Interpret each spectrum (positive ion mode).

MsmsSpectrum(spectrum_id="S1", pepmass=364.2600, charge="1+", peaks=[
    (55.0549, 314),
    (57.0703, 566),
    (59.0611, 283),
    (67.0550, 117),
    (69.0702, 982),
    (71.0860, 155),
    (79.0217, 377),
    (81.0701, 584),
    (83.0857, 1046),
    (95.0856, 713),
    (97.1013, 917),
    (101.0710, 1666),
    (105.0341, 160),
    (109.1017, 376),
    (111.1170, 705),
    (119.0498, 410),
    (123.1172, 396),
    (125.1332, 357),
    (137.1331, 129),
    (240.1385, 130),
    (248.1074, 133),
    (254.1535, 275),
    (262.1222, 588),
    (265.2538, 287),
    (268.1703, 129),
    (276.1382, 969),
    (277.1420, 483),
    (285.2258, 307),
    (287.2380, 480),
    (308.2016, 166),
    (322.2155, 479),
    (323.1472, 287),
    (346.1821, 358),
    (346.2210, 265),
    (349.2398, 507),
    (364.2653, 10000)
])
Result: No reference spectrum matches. Ranked ion formulas (unconfirmed): C20H34N3O3+ (score 0.29, explains 72%). Small ions: 101.0710 C4H9N2O+, 97.1013 C7H13+, 95.0856 C7H11+, 83.0857 C6H11+, 69.0702 C5H9+. It comes off at 221 s.

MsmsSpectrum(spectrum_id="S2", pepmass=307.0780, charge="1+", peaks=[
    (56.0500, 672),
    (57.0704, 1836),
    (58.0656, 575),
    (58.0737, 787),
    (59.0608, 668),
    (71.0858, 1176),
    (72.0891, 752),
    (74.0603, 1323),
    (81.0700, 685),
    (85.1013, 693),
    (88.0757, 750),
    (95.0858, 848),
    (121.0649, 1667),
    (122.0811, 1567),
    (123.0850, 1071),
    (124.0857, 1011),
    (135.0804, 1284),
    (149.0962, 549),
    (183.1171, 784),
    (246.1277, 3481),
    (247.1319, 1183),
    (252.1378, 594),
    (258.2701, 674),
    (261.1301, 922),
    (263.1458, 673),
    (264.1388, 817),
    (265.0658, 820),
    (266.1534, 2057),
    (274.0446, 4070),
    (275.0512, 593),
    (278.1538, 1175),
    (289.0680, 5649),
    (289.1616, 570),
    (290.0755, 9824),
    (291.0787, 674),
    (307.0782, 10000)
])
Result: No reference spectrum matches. Ranked ion formulas (unconfirmed): C10H15N2O9+ (score 0.40, explains 62%). Mass differences fit H2O to 289.0680. Small ions: 135.0804 C9H11O+, 122.0811 C4H12NO3+, 121.0649 C8H9O+, 74.0603 C3H8NO+, 57.0704 C4H9+. It comes off at 215 s.

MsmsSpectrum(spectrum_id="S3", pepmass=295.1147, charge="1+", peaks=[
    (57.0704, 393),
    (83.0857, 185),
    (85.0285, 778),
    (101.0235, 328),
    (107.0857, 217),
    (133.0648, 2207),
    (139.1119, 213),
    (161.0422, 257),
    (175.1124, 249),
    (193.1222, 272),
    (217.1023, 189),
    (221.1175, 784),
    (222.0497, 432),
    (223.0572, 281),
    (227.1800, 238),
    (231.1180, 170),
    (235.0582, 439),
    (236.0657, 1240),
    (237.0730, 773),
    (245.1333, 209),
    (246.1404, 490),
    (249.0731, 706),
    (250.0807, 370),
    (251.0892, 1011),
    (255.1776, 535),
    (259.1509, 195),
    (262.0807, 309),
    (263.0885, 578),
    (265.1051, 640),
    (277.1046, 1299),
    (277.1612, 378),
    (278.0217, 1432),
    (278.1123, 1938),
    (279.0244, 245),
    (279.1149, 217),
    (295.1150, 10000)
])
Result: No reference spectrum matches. No confident formula. Mass differences fit H2O to 277.1046, CH2O to 265.1051, CH4O to 263.0885, C2H6O to 249.0731. Small ions: 139.1119 C9H15O+, 107.0857 C8H11+, 101.0235 C4H5O3+, 85.0285 C4H5O2+, 57.0704 C4H9+. It comes off at 230 s.

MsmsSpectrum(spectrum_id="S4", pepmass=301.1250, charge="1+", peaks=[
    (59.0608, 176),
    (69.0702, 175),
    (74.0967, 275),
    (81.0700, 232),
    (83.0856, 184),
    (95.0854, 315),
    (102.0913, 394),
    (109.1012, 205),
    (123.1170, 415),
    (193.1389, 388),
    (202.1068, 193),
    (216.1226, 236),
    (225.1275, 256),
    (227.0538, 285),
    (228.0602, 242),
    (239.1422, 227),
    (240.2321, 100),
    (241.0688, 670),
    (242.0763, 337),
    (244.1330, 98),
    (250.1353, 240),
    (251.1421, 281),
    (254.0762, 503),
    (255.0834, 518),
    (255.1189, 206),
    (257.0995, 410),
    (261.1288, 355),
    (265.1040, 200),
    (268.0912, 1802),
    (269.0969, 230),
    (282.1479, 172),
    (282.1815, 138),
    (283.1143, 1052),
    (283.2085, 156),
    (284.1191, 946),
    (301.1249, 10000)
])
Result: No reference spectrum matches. No confident formula. Mass differences fit H2O to 283.1143, 2 H2O to 265.1040, CH2O2 to 255.1189, C2H6O to 255.0834. Small ions: 123.1170 C9H15+, 109.1012 C8H13+, 95.0854 C7H11+, 81.0700 C6H9+, 74.0967 C4H12N+. It comes off at 209 s.

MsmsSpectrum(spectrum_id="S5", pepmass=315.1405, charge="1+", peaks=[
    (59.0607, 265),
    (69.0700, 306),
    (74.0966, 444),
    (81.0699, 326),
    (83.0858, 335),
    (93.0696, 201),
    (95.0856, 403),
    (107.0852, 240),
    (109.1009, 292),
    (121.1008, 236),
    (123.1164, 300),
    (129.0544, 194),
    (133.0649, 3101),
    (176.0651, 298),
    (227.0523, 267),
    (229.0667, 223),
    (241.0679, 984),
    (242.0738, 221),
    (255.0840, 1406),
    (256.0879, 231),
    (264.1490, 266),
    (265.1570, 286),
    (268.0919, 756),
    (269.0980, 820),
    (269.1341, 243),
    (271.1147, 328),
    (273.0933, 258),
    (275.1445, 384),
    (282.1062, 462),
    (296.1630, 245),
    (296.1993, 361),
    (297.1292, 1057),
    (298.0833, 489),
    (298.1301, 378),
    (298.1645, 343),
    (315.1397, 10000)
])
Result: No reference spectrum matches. No confident formula. Mass differences fit H2O to 297.1292, C2H6O to 269.0980. Small ions: 95.0856 C7H11+, 83.0858 C6H11+, 81.0699 C6H9+, 74.0966 C4H12N+, 69.0700 C5H9+. It comes off at 226 s.

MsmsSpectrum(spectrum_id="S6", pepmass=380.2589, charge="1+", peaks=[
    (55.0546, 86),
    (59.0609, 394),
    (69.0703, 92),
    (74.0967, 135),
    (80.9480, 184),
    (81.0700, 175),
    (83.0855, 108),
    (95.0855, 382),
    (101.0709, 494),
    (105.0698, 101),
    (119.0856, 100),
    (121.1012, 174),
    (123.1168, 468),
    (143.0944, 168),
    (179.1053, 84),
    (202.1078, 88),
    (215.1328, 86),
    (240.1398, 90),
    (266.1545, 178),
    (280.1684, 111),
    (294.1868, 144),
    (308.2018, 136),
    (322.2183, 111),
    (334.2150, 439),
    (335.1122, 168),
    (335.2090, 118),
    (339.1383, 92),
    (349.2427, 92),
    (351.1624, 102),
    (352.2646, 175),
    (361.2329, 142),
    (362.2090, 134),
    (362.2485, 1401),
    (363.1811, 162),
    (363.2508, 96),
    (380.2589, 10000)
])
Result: [M+H]+ of C25H33NO2; best candidate, uncertain: CC1(C)CC2(CCCN(CC(O)(c3ccccc3)c3ccccc3)C2)CCO1. (p = 0.69). It comes off at 208 s.
Chance of each structure for C25H33NO2 [M+H]+: CC1(C)CC2(CCCN(CC(O)(c3ccccc3)c3ccccc3)C2)CCO1 69% | something else 31%

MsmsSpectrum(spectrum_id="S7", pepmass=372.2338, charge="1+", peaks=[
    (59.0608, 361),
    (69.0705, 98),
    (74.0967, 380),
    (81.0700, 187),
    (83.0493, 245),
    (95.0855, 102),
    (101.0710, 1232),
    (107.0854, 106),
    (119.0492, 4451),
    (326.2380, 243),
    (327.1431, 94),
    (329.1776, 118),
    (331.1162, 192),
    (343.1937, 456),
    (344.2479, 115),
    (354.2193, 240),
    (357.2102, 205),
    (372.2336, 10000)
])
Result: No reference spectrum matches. Ranked ion formulas (unconfirmed): C26H30NO+ (score 0.50, explains 59%). Top candidate: [M+H]+ of C26H29NO. Small ions: 83.0493 C5H7O+, 74.0967 C4H12N+. It comes off at 220 s.

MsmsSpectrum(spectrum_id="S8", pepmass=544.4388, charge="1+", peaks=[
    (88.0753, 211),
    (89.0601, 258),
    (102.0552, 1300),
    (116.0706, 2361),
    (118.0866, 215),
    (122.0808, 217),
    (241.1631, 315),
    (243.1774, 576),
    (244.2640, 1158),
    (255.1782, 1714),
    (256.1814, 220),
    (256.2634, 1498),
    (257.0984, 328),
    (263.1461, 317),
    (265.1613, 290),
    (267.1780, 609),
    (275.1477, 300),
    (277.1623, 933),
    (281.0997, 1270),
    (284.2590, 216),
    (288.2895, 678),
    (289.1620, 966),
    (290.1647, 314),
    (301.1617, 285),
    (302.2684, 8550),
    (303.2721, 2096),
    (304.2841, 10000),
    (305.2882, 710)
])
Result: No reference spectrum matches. Ranked ion formulas (unconfirmed): C31H62NO4S+ (score 0.25, explains 91%). Small ions: 116.0706 C5H10NO2+, 102.0552 C4H8NO2+. It comes off at 226 s.

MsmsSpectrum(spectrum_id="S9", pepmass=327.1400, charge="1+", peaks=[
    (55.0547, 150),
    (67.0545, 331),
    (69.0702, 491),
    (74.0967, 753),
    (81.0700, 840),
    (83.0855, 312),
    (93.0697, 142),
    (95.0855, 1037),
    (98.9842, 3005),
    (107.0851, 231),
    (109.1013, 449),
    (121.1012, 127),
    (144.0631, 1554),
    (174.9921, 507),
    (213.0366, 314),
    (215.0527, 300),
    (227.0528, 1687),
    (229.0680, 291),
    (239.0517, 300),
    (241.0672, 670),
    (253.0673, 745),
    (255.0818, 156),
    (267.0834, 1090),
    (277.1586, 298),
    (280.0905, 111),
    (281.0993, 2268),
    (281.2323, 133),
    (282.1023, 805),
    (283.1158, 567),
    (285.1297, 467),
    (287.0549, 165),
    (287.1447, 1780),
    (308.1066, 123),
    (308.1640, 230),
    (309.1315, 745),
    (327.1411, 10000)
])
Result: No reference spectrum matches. No confident formula. Mass differences fit C2H2O to 285.1297, C2H6O to 281.0993. Small ions: 109.1013 C8H13+, 95.0855 C7H11+, 81.0700 C6H9+, 74.0967 C4H12N+, 69.0702 C5H9+. It comes off at 220 s.

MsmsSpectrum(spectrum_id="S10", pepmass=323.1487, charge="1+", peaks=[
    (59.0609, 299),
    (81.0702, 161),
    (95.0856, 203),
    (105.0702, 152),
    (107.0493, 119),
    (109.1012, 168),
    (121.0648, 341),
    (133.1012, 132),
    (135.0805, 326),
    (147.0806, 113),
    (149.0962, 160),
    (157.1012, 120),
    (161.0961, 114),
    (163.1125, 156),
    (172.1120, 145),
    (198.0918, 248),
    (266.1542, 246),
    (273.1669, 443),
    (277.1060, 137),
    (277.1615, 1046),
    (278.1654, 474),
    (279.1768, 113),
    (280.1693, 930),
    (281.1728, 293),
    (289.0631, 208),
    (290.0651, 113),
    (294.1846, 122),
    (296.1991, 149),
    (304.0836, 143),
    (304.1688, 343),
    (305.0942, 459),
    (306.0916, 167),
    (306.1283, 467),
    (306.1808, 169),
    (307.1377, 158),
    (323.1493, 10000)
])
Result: Composition C17H23O6+; not identified further. This scan alone may not settle the call. It comes off at 228 s.

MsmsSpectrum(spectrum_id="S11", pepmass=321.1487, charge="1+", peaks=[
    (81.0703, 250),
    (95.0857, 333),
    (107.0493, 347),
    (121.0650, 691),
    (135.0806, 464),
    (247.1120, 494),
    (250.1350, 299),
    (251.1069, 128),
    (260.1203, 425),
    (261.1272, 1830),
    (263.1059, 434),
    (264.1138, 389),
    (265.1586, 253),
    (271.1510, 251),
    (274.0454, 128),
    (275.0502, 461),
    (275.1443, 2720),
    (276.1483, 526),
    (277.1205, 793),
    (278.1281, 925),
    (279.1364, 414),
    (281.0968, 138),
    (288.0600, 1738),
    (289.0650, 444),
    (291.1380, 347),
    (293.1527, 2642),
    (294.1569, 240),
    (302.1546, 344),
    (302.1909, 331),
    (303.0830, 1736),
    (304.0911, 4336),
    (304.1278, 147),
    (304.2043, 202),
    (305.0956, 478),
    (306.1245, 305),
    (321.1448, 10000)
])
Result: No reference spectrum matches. No confident formula. Mass differences fit CH2O2 to 275.1443, C2H4O2 to 261.1272. Small ions: 135.0806 C9H11O+, 121.0650 C8H9O+, 107.0493 C7H7O+, 95.0857 C7H11+, 81.0703 C6H9+. It comes off at 217 s.

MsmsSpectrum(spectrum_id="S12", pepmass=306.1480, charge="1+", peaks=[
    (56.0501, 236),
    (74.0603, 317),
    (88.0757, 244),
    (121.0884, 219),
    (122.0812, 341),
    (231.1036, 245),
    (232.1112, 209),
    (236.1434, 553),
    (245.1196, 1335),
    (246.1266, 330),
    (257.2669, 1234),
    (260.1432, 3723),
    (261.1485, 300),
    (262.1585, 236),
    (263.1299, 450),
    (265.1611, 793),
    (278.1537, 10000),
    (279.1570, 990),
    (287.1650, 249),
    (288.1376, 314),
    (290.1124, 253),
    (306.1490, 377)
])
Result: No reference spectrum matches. Ranked ion formulas (unconfirmed): C20H20NO2+ (score 0.80, explains 66%); C12H24N3O4S+ (score 0.20, explains 73%). Top candidate: [M+H]+ of C20H19NO2. Mass differences fit CO to 278.1537, CH2O2 to 260.1432. It comes off at 228 s.

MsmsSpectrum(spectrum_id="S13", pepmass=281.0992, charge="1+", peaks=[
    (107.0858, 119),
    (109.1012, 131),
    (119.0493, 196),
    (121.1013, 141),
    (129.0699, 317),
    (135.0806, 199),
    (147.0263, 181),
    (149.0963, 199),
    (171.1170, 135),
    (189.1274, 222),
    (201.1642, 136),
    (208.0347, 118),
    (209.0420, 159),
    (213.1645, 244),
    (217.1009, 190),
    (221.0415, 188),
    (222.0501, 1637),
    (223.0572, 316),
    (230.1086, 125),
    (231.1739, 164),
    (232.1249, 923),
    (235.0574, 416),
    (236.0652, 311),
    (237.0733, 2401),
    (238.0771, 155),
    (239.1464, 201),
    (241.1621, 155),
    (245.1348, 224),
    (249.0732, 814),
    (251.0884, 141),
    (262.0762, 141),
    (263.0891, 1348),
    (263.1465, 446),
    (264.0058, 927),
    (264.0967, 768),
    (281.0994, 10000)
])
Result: Ion formula probably C18H17OS+. (p = 0.51). It comes off at 211 s.

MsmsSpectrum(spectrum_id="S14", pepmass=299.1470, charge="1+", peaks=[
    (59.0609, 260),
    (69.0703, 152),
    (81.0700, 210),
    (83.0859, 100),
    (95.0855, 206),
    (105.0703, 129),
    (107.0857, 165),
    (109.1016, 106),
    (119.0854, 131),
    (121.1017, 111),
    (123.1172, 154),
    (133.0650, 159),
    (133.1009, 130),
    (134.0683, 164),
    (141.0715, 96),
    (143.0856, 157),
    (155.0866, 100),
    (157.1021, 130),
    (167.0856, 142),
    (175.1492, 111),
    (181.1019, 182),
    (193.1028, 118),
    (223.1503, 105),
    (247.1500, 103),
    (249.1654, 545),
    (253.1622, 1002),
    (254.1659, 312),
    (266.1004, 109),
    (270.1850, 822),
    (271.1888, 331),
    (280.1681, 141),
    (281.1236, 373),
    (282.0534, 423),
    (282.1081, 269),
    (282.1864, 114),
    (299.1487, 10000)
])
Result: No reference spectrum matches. No confident formula. Small ions: 143.0856 C11H11+, 107.0857 C8H11+, 95.0855 C7H11+, 81.0700 C6H9+, 59.0609 C2H7N2+. It comes off at 215 s.

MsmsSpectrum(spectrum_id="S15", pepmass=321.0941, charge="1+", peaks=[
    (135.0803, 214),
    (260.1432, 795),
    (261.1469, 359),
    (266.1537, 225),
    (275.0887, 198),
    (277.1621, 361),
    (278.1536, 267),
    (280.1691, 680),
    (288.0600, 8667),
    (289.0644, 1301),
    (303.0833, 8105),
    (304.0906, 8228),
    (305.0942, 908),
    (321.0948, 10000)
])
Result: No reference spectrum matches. No confident formula. Mass differences fit H2O to 303.0833. It comes off at 230 s.

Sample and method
Source given for the study: environmental samples
Acquired on: Q Exactive
Preparation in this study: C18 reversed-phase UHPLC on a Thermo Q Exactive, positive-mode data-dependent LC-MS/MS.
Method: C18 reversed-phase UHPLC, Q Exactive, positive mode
Data set: EMP 500 Metabolomics
Accession: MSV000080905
